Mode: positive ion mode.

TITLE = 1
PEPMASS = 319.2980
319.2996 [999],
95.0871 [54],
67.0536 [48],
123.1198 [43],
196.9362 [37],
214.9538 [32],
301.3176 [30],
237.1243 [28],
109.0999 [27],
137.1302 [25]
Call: Tentative composition C22H39O+. RT = 226 s

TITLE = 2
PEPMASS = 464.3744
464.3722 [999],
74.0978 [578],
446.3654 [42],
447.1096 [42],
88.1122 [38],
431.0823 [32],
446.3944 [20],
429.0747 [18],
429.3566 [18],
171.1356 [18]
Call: Tentative composition C28H50NO4+. A better scan would help confirm this. RT = 237 s

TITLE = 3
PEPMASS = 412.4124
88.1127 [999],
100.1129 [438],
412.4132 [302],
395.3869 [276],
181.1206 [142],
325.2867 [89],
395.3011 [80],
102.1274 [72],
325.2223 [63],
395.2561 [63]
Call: Composition C26H54NO2+; not identified further. A better scan would help confirm this. (p = 0.92). RT = 244 s.
Assigned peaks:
m/z 88.1127 C5H14N+
m/z 100.1129 C6H14N+
m/z 102.1274 C6H16N+
m/z 395.3869 C26H51O2+ loss of NH3
m/z 412.4132 C26H54NO2+ precursor
Candidates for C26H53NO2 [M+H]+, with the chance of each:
15% CCCCCCCCCCCCCCCCCCCC(=O)NCCCCCCO (in silico)
9% N-(1-hydroxyhexan-2-yl)icosanamide, CCCCCCCCCCCCCCCCCCCC(=O)NC(CO)CCCC
76% none of these

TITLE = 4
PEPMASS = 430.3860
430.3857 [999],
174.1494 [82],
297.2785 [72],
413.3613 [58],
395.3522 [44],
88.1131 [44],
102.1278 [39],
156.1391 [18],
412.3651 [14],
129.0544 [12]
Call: Candidate ion formulas, none certain: C25H52NO4+, score 0.73. If C25H52NO4+: fragments: 413.3613 C25H49O4+, 395.3522 C25H47O3+, 297.2785 C19H37O2+, 174.1494 C9H20NO2+, 156.1391 C9H18NO+, 129.0544 C6H9O3+. Precursor loses NH3 to 413.3613. RT = 260 s

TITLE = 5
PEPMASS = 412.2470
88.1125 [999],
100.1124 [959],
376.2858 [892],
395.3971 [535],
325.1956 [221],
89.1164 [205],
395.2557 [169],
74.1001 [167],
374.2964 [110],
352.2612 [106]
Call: By mass alone: 100.1124 C6H14N+, 88.1125 C5H14N+. RT = 265 s

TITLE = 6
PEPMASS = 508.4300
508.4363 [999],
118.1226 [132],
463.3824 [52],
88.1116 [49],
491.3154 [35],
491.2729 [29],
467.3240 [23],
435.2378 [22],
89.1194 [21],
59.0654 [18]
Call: By mass alone: 118.1226 C6H16NO+, 88.1116 C5H14N+. RT = 301 s

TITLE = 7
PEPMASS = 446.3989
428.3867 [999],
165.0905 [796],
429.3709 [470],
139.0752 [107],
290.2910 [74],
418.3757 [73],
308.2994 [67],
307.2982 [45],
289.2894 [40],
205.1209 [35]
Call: Tentative composition C29H52NO2+. This ion alone may not settle the call. (p = 0.51). RT = 302 s.
Assigned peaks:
m/z 139.0752 C8H11O2+
m/z 165.0905 C10H13O2+
m/z 307.2982 C21H39O+ loss of C8H13NO
m/z 428.3867 C29H50NO+ loss of H2O
m/z 429.3709 C29H49O2+ loss of NH3

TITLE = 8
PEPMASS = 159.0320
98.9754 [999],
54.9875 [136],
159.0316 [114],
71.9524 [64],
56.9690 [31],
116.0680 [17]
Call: Reads as inorganic or metal-containing ion. (p = 0.80). RT = 307 s

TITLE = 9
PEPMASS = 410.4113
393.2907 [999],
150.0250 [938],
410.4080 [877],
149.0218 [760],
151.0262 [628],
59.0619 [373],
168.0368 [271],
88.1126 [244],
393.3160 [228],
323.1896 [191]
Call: By mass alone: 88.1126 C5H14N+. RT = 308 s

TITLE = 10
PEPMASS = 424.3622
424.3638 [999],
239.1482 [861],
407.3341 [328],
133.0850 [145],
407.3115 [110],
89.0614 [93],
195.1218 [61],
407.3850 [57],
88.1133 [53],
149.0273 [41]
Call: [M+NH4]+ of C22H46O6; a weak lead is Laureth-5, CCCCCCCCCCCCOCCOCCOCCOCCOCCO or something close to it. A better scan would help confirm this. (p = 0.62). RT = 308 s.
Assigned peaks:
m/z 195.1218 C8H19O5+
m/z 239.1482 C10H23O6+ loss of C12H27N
m/z 424.3638 C22H50NO6+ precursor
Candidates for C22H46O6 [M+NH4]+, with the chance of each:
62% Laureth-5, CCCCCCCCCCCCOCCOCCOCCOCCOCCO
4% CCCCCCCCCCC(C)OCCOCCOCCOCCOCCO
3% CCCCCCCCC(C)CCOCCOCCOCCOCCOCCO
31% none of these

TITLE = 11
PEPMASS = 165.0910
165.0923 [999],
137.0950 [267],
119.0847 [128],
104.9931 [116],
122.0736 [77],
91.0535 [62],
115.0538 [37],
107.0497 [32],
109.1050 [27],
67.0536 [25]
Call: Composition C10H13O2+; not identified further. Possibly formed in the source. RT = 310 s

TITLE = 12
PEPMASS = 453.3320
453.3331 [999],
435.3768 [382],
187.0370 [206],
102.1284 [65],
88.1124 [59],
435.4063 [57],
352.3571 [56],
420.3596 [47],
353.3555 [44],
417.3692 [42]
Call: By mass alone: 102.1284 C6H16N+, 88.1124 C5H14N+. RT = 326 s

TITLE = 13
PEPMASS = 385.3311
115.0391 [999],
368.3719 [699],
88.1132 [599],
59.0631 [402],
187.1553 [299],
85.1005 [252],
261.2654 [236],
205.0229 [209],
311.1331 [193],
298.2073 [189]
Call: By mass alone: 115.0391 C5H7O3+, 85.1005 C6H13+. RT = 330 s

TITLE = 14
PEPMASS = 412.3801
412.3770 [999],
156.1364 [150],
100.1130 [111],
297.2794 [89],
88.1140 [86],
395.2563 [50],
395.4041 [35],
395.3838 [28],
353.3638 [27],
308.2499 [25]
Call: Tentative composition C25H50NO3+. A better scan would help confirm this. RT = 333 s

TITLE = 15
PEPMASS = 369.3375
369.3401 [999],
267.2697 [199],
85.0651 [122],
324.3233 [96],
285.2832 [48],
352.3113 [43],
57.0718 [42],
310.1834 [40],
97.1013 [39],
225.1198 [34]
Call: Precursor loses NH3 to 352.3113. By mass alone: 97.1013 C7H13+, 85.0651 C5H9O+. RT = 336 s

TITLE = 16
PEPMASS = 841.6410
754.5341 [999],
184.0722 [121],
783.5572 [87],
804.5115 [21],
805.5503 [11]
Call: Tentative composition C47H90N2O8P+. RT = 339 s.
Assigned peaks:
m/z 184.0722 C5H15NO4P+
m/z 754.5341 C42H77NO8P+ loss of C5H13N

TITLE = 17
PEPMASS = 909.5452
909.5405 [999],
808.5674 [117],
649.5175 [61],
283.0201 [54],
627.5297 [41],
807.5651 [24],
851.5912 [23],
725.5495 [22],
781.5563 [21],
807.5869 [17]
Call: Tentative composition C47H83NaO13P+. Likely class: Glycerophospholipids. (p = 0.80). RT = 350 s

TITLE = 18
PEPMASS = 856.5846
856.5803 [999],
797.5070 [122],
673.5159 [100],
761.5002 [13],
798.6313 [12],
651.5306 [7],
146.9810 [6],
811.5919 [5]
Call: C48H84NNaO8P+; most likely C48H84NO8P as [M+Na]+. No structure assigned. Likely class: Glycerophospholipids. (p = 0.88). RT = 457 s.
Assigned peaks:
m/z 146.9810 C2H5NaO4P+
m/z 797.5070 C45H75NaO8P+ loss of C3H9N
m/z 856.5803 C48H84NNaO8P+ precursor

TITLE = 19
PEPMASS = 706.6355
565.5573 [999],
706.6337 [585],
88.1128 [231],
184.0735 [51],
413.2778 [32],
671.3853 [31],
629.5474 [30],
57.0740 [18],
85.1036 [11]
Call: Candidate ion formulas, none certain: C44H84NO5+, score 0.26. By mass alone: 88.1128 C5H14N+. RT = 461 s

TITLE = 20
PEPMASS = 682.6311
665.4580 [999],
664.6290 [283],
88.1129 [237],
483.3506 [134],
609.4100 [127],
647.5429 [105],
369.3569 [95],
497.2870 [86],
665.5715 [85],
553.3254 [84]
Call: Tentative composition C42H84NO5+. RT = 479 s

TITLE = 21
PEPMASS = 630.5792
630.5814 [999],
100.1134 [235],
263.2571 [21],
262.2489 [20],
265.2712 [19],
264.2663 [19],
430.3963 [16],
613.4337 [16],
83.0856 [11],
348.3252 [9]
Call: Tentative composition C39H77NNaO3+. This ion alone may not settle the call. RT = 486 s

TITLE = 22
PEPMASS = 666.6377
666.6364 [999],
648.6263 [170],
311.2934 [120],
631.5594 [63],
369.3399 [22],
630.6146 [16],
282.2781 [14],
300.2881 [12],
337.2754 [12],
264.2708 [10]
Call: Tentatively the lipid Cer 42:1;O3 (C42H83NO4, [M+H]+). (p = 0.50). RT = 495 s.
Assigned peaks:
m/z 282.2781 C18H36NO+
m/z 300.2881 C18H38NO2+
m/z 311.2934 C20H39O2+
m/z 337.2754 C21H37O3+
m/z 630.6146 C42H80NO2+ loss of 2 H2O
m/z 648.6263 C42H82NO3+ loss of H2O
m/z 666.6364 C42H84NO4+ precursor

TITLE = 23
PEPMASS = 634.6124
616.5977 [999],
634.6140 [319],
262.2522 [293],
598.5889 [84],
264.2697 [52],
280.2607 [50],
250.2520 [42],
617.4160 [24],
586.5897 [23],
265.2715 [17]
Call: Composition C41H80NO3+; not identified further. A better scan would help confirm this. RT = 496 s

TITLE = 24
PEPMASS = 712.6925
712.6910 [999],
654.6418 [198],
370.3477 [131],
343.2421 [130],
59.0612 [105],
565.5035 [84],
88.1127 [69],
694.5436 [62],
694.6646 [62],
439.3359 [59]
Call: By mass alone: 88.1127 C5H14N+, 59.0612 C2H7N2+. RT = 507 s

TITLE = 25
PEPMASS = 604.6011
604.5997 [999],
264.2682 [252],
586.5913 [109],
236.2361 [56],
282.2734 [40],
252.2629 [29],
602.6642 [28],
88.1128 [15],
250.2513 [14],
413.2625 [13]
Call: Composition C40H78NO2+; not identified further. Likely class: Sphingolipids. A better scan would help confirm this. (p = 0.97). RT = 509 s.
Assigned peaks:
m/z 88.1128 C5H14N+
m/z 236.2361 C16H30N+
m/z 264.2682 C18H34N+
m/z 586.5913 C40H76NO+ loss of H2O
m/z 604.5997 C40H78NO2+ precursor

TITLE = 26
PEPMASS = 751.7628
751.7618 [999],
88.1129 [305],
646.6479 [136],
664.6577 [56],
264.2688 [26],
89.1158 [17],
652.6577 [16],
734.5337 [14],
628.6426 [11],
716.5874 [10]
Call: Candidate ion formulas, none certain: C48H99N2O3+, score 0.25. By mass alone: 88.1129 C5H14N+. RT = 546 s

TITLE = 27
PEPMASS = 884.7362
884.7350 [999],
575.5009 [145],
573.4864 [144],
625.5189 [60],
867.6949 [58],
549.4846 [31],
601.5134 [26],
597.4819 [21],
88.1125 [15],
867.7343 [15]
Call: Tentative composition C55H98NO7+. RT = 571 s.
Assigned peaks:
m/z 549.4846 C35H65O4+
m/z 573.4864 C37H65O4+
m/z 575.5009 C37H67O4+
m/z 625.5189 C41H69O4+
m/z 867.7343 C55H97NO6+•
m/z 884.7350 C55H98NO7+ precursor

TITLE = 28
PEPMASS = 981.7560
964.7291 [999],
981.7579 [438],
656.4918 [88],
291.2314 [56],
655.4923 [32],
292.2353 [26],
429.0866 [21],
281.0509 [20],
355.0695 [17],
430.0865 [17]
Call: Tentative composition C63H101N2O6+. This ion alone may not settle the call. RT = 577 s

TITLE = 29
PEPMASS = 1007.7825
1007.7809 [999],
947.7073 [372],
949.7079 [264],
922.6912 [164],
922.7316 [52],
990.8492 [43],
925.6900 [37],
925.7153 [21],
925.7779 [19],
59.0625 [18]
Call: Tentative composition C65H103N2O6+. This ion alone may not settle the call. (p = 0.68). RT = 584 s.
Assigned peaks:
m/z 922.6912 C60H92NO6+ loss of C5H11N
m/z 922.7316 C61H96NO5+ loss of C4H7NO
m/z 925.7153 C63H93N2O3+ loss of C2H10O3
m/z 925.7779 C61H101N2O4+ loss of C4H2O2
m/z 947.7073 C63H95O6+ loss of C2H8N2
m/z 949.7079 C61H93N2O6+ loss of C4H10
m/z 1007.7809 C65H103N2O6+ precursor

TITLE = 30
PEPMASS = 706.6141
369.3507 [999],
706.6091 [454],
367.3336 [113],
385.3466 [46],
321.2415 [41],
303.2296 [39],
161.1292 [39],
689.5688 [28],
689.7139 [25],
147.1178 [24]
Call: Probably CE 20:4;O, C47H76O3, as [M+NH4]+. A better scan would help confirm this. (p = 0.84). RT = 588 s.
Assigned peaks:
m/z 321.2415 C20H33O3+
m/z 369.3507 C27H45+
m/z 385.3466 C27H45O+
m/z 706.6091 C47H80NO3+ precursor

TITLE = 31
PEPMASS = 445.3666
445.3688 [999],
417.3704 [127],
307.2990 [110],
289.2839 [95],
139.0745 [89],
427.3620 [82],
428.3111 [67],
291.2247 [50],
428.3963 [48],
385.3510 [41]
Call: Tentative composition C29H49O3+. RT = 590 s

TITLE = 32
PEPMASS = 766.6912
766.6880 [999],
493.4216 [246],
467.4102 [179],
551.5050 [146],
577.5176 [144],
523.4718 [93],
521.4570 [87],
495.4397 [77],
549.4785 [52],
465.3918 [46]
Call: Composition C47H92NO6+; not identified further. Likely class: Glycerolipids. (p = 1.00). RT = 590 s.
Assigned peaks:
m/z 465.3918 C29H53O4+
m/z 467.4102 C29H55O4+
m/z 495.4397 C31H59O4+
m/z 521.4570 C33H61O4+
m/z 523.4718 C33H63O4+
m/z 549.4785 C34H63NO4+•
m/z 551.5050 C35H67O4+
m/z 577.5176 C37H69O4+ loss of C10H23NO2
m/z 766.6880 C47H92NO6+ precursor

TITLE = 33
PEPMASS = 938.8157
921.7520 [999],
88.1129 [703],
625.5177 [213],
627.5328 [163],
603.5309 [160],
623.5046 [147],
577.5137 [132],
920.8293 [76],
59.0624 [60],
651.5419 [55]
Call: Composition C60H108NO6+; not identified further. (p = 0.98). RT = 596 s.
Assigned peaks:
m/z 603.5309 C39H71O4+
m/z 623.5046 C41H67O4+
m/z 625.5177 C41H69O4+
m/z 627.5328 C41H71O4+

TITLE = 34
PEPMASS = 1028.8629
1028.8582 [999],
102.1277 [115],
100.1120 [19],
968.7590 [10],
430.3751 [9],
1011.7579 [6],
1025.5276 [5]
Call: Tentative composition C67H114NO6+. (p = 0.56). RT = 597 s

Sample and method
Organism: Rattus norvegicus
Sample: method: RP LC-QTOF; sex: Female; material: plasma; time: 106 week of age; strain: low responder to training (LRT); treatment: 8 weeks exercise training
Project: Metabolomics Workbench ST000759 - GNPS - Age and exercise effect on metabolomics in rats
